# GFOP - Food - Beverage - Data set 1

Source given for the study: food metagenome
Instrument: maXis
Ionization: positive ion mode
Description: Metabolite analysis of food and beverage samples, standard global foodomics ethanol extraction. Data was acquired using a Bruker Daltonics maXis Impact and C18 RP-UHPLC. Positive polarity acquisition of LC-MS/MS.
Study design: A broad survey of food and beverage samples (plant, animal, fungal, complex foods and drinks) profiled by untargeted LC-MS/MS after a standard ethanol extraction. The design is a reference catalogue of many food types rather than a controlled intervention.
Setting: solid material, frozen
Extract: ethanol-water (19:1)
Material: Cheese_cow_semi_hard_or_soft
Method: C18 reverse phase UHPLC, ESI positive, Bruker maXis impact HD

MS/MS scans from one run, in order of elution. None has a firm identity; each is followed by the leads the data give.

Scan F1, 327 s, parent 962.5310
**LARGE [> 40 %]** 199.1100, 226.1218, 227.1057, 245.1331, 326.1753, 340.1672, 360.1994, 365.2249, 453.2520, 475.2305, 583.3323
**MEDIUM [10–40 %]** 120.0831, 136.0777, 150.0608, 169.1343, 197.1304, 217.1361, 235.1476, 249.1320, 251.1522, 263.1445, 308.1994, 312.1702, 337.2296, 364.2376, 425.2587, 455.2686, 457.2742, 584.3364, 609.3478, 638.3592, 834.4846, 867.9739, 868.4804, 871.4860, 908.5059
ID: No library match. No formula scored well. By mass alone: 169.1343 C9H17N2O+.

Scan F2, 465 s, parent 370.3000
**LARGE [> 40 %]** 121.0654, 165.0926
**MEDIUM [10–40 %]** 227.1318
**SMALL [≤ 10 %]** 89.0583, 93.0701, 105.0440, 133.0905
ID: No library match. No formula scored well. By mass alone: 121.0654 C8H9O+, 105.0440 C6H5N2+, 93.0701 C7H9+.

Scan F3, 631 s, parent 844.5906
**LARGE [> 40 %]** 844.5873 [precursor]
**SMALL [≤ 10 %]** 186.1231, 215.1515, 389.2532, 447.3032, 563.3838 [C33H56O5P+], 621.4283 [C36H62O6P+], 737.5035 [C41H72NO8P+•]
ID: Tentative composition C49H83NO8P+. This scan alone may not settle the call.
